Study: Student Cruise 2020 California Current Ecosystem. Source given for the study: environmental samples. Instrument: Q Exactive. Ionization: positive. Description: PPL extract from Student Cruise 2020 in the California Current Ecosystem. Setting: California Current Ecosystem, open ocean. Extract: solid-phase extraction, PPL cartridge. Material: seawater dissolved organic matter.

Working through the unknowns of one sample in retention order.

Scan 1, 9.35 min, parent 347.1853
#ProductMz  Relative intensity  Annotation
93.0704  15  C7H9+
95.0860  19  C7H11+
107.0860  19  C8H11+
118.0866  69
121.1016  17  C9H13+
131.0855  15  C10H11+
133.1014  18
145.1013  18
157.1013  21  C12H13+
159.1174  19  C12H15+
171.1173  25  C13H15+
173.1327  17  C13H17+
185.1325  20  C14H17+
209.1332  19  C16H17+
213.1278  19  C15H17O+
227.1432  19  C16H19O+
241.1601  20  C17H21O+
255.1378  18
269.1539  27  C18H21O2+
283.1698  21  C19H23O2+
287.1645  30  C18H23O3+
301.1801  20  C19H25O3+
311.1643  18  C20H23O3+
315.1601  14  C19H23O4+
329.1743  40
329.2122  20
330.1791  16
347.1848  100  C20H27O5+ (precursor)
Composition C20H27O5+; not identified further.

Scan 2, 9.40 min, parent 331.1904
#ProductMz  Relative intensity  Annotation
93.0705  13  C7H9+
95.0861  11  C7H11+
98.9846  13
105.0702  11  C8H9+
119.0860  12  C9H11+
123.0809  12  C8H11O+
133.1014  12
145.1011  15
147.1172  11  C11H15+
157.1016  13  C12H13+
159.1172  12  C12H15+
169.1014  10  C13H13+
171.1171  12  C13H15+
183.1167  17  C14H15+
187.1121  12  C13H15O+
211.1116  18  C15H15O+
225.1276  12  C16H17O+
225.1638  13  C17H21+
229.1222  17  C15H17O2+
253.1592  11  C18H21O+
267.1750  18  C19H23O+
271.1338  11  C17H19O3+
271.1696  24  C18H23O2+
285.1852  44  C19H25O2+
295.1693  15  C20H23O2+
299.1643  22  C19H23O3+
313.1788  45
331.1902  100  C20H27O4+ (precursor)
Composition C20H27O4+; not identified further.

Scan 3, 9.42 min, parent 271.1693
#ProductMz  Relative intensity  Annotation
83.0498  35  C5H7O+
95.0861  12  C7H11+
105.0705  16  C8H9+
119.0856  21  C9H11+
143.0856  19  C11H11+
145.1014  14
157.1017  15  C12H13+
159.1170  12  C12H15+
161.0963  13  C11H13O+
169.1013  27  C13H13+
171.1167  41  C13H15+
174.0907  17
175.1483  12  C13H19+
183.1170  46  C14H15+
185.1325  19  C14H17+
187.1121  24  C13H15O+
197.1327  12  C15H17+
211.1128  21  C15H15O+
211.1478  28
215.1068  23  C14H15O2+
225.1279  13  C16H17O+
225.1640  26  C17H21+
229.1229  12  C15H17O2+
229.1588  50  C16H21O+
230.2480  69
253.1221  11
253.1596  20  C18H21O+
271.1703  100  C18H23O2+ (precursor)
Composition C18H23O2+; not identified further.

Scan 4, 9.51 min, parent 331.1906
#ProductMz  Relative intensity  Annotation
81.0705  14  C6H9+
93.0704  13  C7H9+
107.0858  17  C8H11+
109.1016  14  C8H13+
119.0860  15  C9H11+
149.0964  13  C10H13O+
151.1120  13  C10H15O+
157.1006  15
171.1173  22  C13H15+
185.1321  15  C14H17+
187.1121  15  C13H15O+
211.1120  13  C15H15O+
213.1275  13  C15H17O+
214.1312  18
225.1277  15  C16H17O+
229.1230  16  C15H17O2+
230.1265  14
253.1592  14  C18H21O+
267.1741  20
271.1340  15  C17H19O3+
271.1696  22  C18H23O2+
275.0891  55
285.1836  33
296.1734  15
299.1646  17  C19H23O3+
313.1797  51
314.1830  53
331.1902  100  C20H27O4+ (precursor)
Composition C20H27O4+; not identified further.

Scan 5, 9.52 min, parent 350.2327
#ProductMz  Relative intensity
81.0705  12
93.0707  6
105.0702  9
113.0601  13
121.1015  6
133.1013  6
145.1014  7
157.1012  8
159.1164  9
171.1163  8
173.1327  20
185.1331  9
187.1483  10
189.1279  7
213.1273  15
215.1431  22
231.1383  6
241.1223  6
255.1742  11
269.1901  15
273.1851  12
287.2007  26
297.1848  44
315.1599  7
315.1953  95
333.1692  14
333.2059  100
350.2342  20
Likely formula C20H28O4 ([M+NH4]+, ion C20H32NO4+).

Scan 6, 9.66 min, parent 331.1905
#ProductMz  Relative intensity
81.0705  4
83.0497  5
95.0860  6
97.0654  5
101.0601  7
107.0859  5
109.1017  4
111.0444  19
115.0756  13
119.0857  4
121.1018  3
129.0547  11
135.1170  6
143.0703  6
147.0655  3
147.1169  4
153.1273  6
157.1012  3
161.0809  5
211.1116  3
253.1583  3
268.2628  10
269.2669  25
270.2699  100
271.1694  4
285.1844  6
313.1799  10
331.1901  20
Composition C20H27O4+; not identified further. Much of the strong signal is not assigned to this ion.

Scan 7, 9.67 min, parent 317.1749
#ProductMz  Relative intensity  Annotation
81.0706  19  C6H9+
88.0763  37
93.0704  20  C7H9+
95.0861  24  C7H11+
106.0867  61
119.0858  33  C9H11+
133.1015  23
145.1017  26
157.1015  25  C12H13+
159.1171  24  C12H15+
171.1164  30  C13H15+
173.0968  20  C12H13O+
183.1175  21  C14H15+
197.1320  26
211.1485  21  C16H19+
215.1075  19  C14H15O2+
215.1431  22  C15H19O+
229.1591  21  C16H21O+
239.1421  23
243.1377  33
257.1535  45  C17H21O2+
271.1696  34  C18H23O2+
271.2055  20
281.1539  24  C19H21O2+
285.1493  32  C18H21O3+
299.1646  51  C19H23O3+
299.2007  42
317.1748  100  C19H25O4+ (precursor)
Composition C19H25O4+; not identified further.

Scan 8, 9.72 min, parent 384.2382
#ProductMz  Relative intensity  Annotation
81.0704  12  C6H9+
95.0861  10  C7H11+
107.0858  13  C8H11+
109.1016  17  C8H13+
123.1169  13  C9H15+
133.1012  15
137.0601  11  C8H9O2+
139.0755  24  C8H11O2+
151.1119  54  C10H15O+
161.0958  14  C11H13O+
167.0704  33  C9H11O3+
177.0910  21  C11H13O2+
179.0706  8  C10H11O3+
179.1067  39  C11H15O2+
195.1017  18  C11H15O3+
237.1122  58  C13H17O4+
247.1702  13  C16H23O2+
257.1536  17  C17H21O2+
271.1694  17  C18H23O2+
275.1639  21
289.1800  21  C18H25O3+
299.1644  38  C19H23O3+
307.1906  18  C18H27O4+
317.1747  100
331.1926  9
335.1854  68  C19H27O5+
349.2026  24  C20H29O5+
367.2163  12
Likely formula C20H30O6 ([M+NH4]+, ion C20H34NO6+).

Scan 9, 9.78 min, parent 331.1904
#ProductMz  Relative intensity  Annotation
81.0705  19  C6H9+
83.0497  9  C5H7O+
87.0269  12
93.0705  10  C7H9+
95.0861  24  C7H11+
97.0652  11  C6H9O+
101.0602  33  C5H9O2+
107.0859  14  C8H11+
109.0653  10  C7H9O+
109.1015  10  C8H13+
111.0444  40  C6H7O2+
121.1013  9  C9H13+
129.0549  32  C6H9O3+
133.1011  7
135.1169  28  C10H15+
147.0653  15  C6H11O4+
153.1274  32  C10H17O+
157.1021  9  C12H13+
185.1538  9  C11H21O2+
225.1297  10
253.1592  7  C18H21O+
267.1753  8  C19H23O+
271.1689  8
285.1849  11  C19H25O2+
295.2087  17
313.1805  19  C20H25O3+
313.2190  100
331.1900  29  C20H27O4+ (precursor)
Composition C20H27O4+; not identified further.

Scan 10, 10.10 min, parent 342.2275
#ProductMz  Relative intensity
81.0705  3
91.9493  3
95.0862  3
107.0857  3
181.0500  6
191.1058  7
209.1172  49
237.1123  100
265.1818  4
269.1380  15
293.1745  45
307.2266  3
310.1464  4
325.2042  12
Likely formula C18H28O5 ([M+NH4]+, ion C18H32NO5+).

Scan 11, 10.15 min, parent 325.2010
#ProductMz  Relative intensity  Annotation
111.0443  4  C6H7O2+
153.0546  8  C8H9O3+
181.0496  11  C9H9O4+
191.1067  8  C12H15O2+
209.1172  72  C12H17O3+
219.1015  5
237.1121  100  C13H17O4+
265.1803  3
269.1382  9
293.1747  17
Likely formula C18H28O5 ([M+H]+, ion C18H29O5+).

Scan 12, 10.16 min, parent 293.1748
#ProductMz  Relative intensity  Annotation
111.0444  8  C6H7O2+
125.0599  4
153.0547  15  C8H9O3+
163.0390  4  C9H7O3+
163.1118  3
181.0495  28  C9H9O4+
181.1222  5  C11H17O2+
191.1067  21  C12H15O2+
195.1016  5  C11H15O3+
209.1173  75  C12H17O3+
219.1016  11  C13H15O3+
237.1121  100  C13H17O4+
265.1798  5  C16H25O3+
293.1760  4  C17H25O4+ (precursor)
Likely formula C17H24O4 ([M+H]+, ion C17H25O4+).

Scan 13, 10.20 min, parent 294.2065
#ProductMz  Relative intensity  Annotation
137.0599  9  C8H9O2+
165.0547  19  C9H9O3+
175.1122  5  C12H15O+
192.1110  4
193.1227  9  C12H17O2+
210.1203  8
221.1173  100  C13H17O3+
238.1158  13
266.1628  4
277.1799  16  C17H25O3+
Likely formula C17H24O3 ([M+NH4]+, ion C17H28NO3+).

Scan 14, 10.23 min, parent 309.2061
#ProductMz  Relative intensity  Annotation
85.0291  13  C4H5O2+
87.0447  11  C4H7O2+
107.0860  3
109.1017  3
115.0393  100  C5H7O3+
119.0857  4  C9H11+
121.1015  4  C9H13+
133.1013  11
137.0598  5  C8H9O2+
147.1169  9  C11H15+
161.0962  5  C11H13O+
165.0547  4  C9H9O3+
175.1118  21  C12H15O+
177.1274  8  C12H17O+
179.1067  5  C11H15O2+
193.1225  17  C12H17O2+
197.0809  4  C10H13O4+
203.1071  12
207.1011  3
207.1379  3
221.1172  54  C13H17O3+
235.1118  4
253.1435  21  C14H21O4+
259.1690  6
277.1814  4  C17H25O3+
309.2107  6  C18H29O4+ (precursor)
Likely formula C18H28O4 ([M+H]+, ion C18H29O4+).

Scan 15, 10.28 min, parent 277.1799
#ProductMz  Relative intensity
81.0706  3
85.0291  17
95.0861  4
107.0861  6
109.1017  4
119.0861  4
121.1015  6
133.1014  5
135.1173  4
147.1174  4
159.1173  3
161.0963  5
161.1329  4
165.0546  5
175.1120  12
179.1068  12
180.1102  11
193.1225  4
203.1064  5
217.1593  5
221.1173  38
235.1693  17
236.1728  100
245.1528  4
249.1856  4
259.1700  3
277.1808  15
Composition C17H25O3+; not identified further. Much of the strong signal is not assigned to this ion.
